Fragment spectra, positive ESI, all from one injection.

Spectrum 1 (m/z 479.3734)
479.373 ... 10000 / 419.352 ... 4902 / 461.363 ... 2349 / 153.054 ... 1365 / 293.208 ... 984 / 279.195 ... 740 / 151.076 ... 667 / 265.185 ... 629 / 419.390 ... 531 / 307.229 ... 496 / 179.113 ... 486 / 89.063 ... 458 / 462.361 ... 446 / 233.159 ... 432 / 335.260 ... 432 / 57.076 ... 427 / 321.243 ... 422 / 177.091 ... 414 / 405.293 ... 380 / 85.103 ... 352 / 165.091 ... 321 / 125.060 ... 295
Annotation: C29H51O5+; most likely C29H50O5 as [M+H]+. No structure assigned. tR 4.2 min.
Assigned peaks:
125.060 C7H9O2+
151.076 C9H11O2+
153.054 C8H9O3+
165.091 C10H13O2+
177.091 C11H13O2+
279.195 C17H27O3+
307.229 C19H31O3+
321.243 C20H33O3+
419.352 C27H47O3+ (C2H4O2 lost)
461.363 C29H49O4+ (H2O lost)
479.373 C29H51O5+ (precursor)

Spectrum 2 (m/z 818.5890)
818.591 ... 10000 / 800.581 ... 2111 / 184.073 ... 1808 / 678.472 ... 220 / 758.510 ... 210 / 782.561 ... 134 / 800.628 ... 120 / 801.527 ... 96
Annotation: C44H85NO10P+; most likely C44H84NO10P as [M+H]+. No structure assigned. Likely class: Glycerophospholipids. This scan alone may not settle the call. tR 4.2 min.
Assigned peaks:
184.073 C5H15NO4P+
678.472 C35H69NO9P+
800.581 C44H83NO9P+ (H2O lost)
818.591 C44H85NO10P+ (precursor)

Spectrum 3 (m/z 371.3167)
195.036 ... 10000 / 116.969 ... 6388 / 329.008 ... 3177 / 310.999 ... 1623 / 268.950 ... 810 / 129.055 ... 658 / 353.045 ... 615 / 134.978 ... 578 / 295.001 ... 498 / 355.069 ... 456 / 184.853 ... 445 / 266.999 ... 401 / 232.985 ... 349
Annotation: Tentative composition C22H43O4+. This scan alone may not settle the call. Some main peaks are unassigned, so the spectrum may be mixed. tR 4.2 min.

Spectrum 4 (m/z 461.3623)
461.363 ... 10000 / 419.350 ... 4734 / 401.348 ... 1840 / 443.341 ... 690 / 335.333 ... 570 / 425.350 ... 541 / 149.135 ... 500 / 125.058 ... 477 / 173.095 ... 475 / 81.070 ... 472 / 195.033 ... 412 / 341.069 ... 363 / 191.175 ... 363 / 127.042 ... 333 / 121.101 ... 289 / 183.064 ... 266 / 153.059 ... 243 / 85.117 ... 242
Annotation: Tentative composition C29H49O4+. This scan alone may not settle the call. tR 4.2 min.
Assigned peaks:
81.070 C6H9+
121.101 C9H13+
335.333 C23H43O+
419.350 C27H47O3+ (C2H2O lost)
461.363 C29H49O4+ (precursor)

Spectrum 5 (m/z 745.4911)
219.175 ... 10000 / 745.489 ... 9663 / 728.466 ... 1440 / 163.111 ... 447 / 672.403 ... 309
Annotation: Tentatively CC(C)(C)c1cc(Cn2c(=O)n(Cc3cc(C(C)(C)C)c(O)c(C(C)(C)C)c3)c(=O)n(Cc3cc(C(C)(C)C)c(O)c(C(C)(C)C)c3)c2=O)ccc1O (C44H61N3O6, [M+NH4]+). Likely class: Benzene and substituted derivatives. tR 4.2 min.
Assigned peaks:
163.111 C11H15O+
219.175 C15H23O+
728.466 C44H62N3O6+ (NH3 lost)
745.489 C44H65N4O6+ (precursor)
Chance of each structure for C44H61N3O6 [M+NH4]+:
CC(C)(C)c1cc(Cn2c(=O)n(Cc3cc(C(C)(C)C)c(O)c(C(C)(C)C)c3)c(=O)n(Cc3cc(C(C)(C)C)c(O)c(C(C)(C)C)c3)c2=O)ccc1O 67%
not listed 33%

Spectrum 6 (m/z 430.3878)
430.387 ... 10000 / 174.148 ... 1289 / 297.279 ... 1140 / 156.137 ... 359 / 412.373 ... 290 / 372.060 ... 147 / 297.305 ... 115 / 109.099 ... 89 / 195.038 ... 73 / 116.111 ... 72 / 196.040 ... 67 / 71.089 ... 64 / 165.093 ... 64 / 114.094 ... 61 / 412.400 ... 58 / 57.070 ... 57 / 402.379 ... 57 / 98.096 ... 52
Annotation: Tentative composition C25H52NO4+. This scan alone may not settle the call. tR 4.3 min.
Assigned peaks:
57.070 C4H9+
98.096 C6H12N+
174.148 C9H20NO2+
297.279 C19H37O2+
430.387 C25H52NO4+ (precursor)

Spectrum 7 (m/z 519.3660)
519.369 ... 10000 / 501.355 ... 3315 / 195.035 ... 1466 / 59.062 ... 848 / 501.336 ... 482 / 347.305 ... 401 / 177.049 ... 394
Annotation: Tentative composition C29H52NaO6+. This scan alone may not settle the call. tR 4.3 min.

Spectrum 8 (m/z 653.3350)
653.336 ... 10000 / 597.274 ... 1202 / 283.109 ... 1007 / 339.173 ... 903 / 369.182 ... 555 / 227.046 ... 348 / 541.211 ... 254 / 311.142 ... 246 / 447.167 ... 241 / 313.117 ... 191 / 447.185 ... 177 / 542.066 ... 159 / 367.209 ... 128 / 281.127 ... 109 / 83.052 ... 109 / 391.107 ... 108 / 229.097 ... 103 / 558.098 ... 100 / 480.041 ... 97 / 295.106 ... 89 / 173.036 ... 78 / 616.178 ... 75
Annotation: Tentative composition C33H50N4NaO6S+. tR 4.4 min.
Assigned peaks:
447.167 C19H28N4NaO5S+
541.211 C25H34N4NaO6S+
597.274 C29H42N4NaO6S+ (C4H8 lost)
653.336 C33H50N4NaO6S+ (precursor)
Chance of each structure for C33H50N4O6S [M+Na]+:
Remikiren, CC(C)(C)S(=O)(=O)CC(Cc1ccccc1)C(=O)NC(Cc1cnc[nH]1)C(=O)NC(CC1CCCCC1)C(O)C(O)C1CC1 41%
not listed 59%

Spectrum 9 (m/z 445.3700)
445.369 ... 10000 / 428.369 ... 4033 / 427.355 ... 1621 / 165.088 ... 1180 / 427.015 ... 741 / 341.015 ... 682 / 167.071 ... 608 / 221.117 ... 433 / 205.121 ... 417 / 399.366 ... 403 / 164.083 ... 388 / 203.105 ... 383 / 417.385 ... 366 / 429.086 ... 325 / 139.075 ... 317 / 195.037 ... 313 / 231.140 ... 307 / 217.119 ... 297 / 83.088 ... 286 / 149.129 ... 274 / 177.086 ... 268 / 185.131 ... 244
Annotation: Tentative composition C29H49O3+. This scan alone may not settle the call. tR 4.5 min.

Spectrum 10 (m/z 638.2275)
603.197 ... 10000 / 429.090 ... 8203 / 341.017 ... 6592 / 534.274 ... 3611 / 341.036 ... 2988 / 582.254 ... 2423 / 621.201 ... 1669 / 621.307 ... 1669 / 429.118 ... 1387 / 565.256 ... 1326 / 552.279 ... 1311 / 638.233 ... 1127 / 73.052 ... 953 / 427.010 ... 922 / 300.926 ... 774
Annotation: Likely siloxane background ion. tR 4.5 min.

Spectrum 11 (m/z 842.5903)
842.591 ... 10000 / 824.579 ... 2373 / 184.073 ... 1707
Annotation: Tentatively the lipid PC O-38:5;O3 (C46H84NO10P, [M+H]+). tR 4.5 min.
Assigned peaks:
184.073 C5H15NO4P+
824.579 C46H83NO9P+ (H2O lost)
842.591 C46H85NO10P+ (precursor)

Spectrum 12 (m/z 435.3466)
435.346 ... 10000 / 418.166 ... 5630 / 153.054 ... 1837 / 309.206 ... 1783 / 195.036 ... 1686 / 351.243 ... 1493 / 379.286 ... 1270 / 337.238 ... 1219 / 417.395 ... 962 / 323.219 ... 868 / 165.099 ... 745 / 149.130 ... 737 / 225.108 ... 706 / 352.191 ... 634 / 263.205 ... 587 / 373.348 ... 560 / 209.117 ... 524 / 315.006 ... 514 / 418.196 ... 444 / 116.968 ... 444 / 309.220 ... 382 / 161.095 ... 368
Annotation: Tentative composition C27H47O4+. tR 4.5 min.

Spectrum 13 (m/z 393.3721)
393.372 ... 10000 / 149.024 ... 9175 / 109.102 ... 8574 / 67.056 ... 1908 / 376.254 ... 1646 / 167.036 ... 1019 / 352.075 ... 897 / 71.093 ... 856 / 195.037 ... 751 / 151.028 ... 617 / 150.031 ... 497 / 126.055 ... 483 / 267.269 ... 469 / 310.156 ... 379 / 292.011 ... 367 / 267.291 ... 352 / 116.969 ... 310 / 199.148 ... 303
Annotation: Tentative composition C26H49O2+. This scan alone may not settle the call. tR 4.6 min.

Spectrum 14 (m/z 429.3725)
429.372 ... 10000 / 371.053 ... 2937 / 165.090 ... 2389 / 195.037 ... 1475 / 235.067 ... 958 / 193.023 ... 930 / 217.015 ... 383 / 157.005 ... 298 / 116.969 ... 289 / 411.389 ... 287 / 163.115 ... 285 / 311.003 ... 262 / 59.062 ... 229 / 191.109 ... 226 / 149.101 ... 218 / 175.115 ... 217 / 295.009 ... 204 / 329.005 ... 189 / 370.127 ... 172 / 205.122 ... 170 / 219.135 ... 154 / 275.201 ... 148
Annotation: Tentative composition C29H49O2+. This scan alone may not settle the call. tR 4.6 min.

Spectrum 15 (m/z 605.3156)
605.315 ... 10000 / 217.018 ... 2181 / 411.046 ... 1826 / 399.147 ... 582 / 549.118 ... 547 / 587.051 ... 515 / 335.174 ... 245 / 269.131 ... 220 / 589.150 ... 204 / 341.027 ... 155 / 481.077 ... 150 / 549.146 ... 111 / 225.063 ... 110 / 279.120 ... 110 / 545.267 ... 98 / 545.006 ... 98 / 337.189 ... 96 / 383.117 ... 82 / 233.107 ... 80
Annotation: Tentatively Bis (2,4-di-tert-butylphenyl) pentaerythritol diphosphite, CC(C)(C)c1ccc(OP2OCC3(CO2)COP(Oc2ccc(C(C)(C)C)cc2C(C)(C)C)OC3)c(C(C)(C)C)c1 (C33H50O6P2, [M+H]+). tR 4.6 min.
Assigned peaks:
217.018 C8H11O3P2+
269.131 C14H22O3P+
335.174 C12H33O6P2+
399.147 C19H29O5P2+
605.315 C33H51O6P2+ (precursor)
Chance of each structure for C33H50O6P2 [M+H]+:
Bis (2,4-di-tert-butylphenyl) pentaerythritol diphosphite, CC(C)(C)c1ccc(OP2OCC3(CO2)COP(Oc2ccc(C(C)(C)C)cc2C(C)(C)C)OC3)c(C(C)(C)C)c1 55%
not listed 45%

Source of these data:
Source: Rattus norvegicus
Run details: method: QTOF positive mode; material: plasma
Study: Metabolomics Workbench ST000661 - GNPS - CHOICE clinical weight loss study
Tags: Metabolomics Workbench, ST000661, MS analysis
